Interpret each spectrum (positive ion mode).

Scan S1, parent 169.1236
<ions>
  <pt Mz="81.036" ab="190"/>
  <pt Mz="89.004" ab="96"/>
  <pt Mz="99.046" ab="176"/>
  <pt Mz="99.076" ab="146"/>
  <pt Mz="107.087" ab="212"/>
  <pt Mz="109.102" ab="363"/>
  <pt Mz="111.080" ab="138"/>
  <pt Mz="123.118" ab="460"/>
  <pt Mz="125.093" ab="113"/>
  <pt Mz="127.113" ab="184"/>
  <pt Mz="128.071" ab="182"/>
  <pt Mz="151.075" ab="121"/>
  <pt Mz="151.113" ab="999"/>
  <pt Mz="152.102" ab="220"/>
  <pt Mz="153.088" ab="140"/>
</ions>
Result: Mass differences fit H2O to 151.113, C2H2O to 127.113, CH2O2 to 123.118, C2H4O2 to 109.102. By mass alone: 151.113 C10H15O+, 123.118 C9H15+, 109.102 C8H13+, 107.087 C8H11+, 99.046 C5H7O2+. Retention 2.7 min.

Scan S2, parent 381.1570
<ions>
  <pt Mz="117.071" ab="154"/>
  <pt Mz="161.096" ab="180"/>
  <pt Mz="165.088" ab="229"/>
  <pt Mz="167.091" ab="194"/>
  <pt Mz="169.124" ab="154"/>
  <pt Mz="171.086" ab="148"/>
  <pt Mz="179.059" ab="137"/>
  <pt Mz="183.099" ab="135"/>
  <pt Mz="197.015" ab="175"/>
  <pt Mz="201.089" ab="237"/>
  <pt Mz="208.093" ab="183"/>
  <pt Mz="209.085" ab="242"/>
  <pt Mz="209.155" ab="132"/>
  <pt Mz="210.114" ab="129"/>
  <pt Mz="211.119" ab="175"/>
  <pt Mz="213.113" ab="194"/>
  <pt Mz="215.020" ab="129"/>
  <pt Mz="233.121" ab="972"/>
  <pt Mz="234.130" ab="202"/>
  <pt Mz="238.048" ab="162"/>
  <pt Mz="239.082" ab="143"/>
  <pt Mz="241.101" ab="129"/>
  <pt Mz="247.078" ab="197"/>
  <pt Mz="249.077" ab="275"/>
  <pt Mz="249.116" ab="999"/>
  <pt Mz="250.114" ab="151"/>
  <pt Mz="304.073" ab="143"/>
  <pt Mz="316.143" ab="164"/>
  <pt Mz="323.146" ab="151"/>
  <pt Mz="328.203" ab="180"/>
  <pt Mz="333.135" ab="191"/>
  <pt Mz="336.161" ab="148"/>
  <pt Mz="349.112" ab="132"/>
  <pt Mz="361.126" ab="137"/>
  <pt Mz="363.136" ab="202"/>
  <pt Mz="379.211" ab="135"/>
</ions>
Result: Mass differences fit C5H8O4 to 249.116. By mass alone: 169.124 C10H17O2+. Retention 2.9 min.

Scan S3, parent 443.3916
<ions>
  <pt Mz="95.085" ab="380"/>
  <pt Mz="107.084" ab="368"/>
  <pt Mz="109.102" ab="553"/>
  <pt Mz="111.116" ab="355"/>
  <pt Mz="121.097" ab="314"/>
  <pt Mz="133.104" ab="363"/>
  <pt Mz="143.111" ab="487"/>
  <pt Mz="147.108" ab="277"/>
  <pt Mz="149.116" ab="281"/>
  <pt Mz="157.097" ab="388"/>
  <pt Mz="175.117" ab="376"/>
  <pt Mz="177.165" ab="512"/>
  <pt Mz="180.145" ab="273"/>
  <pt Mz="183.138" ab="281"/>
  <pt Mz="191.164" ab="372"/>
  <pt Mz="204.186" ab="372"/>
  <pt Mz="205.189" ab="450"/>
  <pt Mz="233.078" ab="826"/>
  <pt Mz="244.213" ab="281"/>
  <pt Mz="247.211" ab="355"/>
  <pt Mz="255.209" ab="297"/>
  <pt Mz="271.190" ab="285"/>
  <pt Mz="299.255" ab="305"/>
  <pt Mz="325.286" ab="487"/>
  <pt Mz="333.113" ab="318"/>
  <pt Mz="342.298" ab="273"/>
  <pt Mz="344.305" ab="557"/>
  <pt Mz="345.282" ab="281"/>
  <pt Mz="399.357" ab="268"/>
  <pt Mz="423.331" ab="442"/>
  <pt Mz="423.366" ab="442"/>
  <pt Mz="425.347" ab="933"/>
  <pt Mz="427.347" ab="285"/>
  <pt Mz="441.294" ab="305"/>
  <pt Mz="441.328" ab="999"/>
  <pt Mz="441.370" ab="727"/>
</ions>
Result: Ion formula probably C30H51O2+. This scan alone may not settle the call. Retention 7.5 min.

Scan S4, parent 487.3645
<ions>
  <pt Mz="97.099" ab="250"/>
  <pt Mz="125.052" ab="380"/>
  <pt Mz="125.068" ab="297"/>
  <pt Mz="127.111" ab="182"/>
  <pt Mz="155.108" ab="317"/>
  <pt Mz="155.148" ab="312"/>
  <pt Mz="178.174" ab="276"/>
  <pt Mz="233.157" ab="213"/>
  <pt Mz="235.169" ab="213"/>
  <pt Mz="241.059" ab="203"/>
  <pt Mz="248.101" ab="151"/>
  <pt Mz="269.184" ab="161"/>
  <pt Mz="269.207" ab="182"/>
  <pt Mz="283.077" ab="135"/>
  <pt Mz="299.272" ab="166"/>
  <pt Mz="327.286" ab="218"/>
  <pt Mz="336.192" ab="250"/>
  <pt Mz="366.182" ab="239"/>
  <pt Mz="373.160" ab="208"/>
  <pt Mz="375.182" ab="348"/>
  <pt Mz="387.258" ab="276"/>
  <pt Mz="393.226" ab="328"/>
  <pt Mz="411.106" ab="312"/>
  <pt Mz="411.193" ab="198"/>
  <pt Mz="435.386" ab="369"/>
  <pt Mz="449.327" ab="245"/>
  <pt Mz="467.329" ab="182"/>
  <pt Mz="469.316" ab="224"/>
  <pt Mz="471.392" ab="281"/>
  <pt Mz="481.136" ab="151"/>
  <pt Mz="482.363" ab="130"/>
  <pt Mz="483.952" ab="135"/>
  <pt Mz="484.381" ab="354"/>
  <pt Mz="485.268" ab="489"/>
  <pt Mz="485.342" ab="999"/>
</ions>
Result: By mass alone: 155.108 C9H15O2+, 97.099 C7H13+. Retention 7.5 min.

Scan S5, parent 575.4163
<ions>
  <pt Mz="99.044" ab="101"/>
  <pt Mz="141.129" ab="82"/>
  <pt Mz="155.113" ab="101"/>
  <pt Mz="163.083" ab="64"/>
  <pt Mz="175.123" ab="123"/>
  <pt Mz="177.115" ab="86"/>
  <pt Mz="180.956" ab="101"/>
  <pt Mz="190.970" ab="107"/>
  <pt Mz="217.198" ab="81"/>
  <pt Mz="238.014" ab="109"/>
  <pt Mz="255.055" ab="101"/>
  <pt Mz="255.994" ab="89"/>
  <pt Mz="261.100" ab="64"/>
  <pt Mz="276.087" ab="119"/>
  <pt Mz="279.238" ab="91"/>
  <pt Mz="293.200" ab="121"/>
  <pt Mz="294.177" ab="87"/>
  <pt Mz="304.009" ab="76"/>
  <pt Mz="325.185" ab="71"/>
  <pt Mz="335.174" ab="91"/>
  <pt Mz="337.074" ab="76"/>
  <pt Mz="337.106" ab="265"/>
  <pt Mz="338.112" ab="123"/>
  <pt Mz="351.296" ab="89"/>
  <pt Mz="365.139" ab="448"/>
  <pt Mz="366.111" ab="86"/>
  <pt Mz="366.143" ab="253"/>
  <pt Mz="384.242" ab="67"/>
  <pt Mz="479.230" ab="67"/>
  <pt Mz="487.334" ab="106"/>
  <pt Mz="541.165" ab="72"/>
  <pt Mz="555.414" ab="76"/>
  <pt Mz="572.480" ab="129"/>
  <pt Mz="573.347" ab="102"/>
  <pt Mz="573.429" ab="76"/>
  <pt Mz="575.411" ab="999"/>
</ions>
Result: Mass differences fit HF to 555.414. By mass alone: 141.129 C9H17O+. Retention 7.9 min.

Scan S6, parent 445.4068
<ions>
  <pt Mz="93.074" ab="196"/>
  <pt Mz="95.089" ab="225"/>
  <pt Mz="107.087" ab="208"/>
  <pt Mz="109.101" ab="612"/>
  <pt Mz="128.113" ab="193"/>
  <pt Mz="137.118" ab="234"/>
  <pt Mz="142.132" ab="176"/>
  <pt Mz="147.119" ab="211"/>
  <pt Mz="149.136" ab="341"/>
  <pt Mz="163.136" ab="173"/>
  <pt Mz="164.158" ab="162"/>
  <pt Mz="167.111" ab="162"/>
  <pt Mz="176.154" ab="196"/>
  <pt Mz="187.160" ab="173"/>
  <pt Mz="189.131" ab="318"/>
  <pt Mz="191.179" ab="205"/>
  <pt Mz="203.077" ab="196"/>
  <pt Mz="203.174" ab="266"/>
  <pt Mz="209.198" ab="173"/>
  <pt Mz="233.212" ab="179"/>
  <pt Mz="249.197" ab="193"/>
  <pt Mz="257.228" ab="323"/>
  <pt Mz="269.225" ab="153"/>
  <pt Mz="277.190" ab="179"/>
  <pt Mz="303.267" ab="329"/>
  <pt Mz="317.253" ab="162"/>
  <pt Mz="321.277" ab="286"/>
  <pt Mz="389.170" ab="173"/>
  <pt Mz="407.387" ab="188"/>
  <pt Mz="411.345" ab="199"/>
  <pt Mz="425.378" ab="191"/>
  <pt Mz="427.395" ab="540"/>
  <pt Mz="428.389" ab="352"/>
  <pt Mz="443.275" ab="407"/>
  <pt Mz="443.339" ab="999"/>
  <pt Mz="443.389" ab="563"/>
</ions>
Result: The ion is C30H53O2+. This scan alone may not settle the call. Much of the strong signal is not assigned to this ion. Retention 8.7 min.

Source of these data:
Source: Homo sapiens
MS platform: maXis
Sample metadata: clinical group: deceased; material: skin swab; treatment: decomposition of donor body outdoors; method: reverse phase C18, positive ESI, maXis II; extract: 80% methanol
Data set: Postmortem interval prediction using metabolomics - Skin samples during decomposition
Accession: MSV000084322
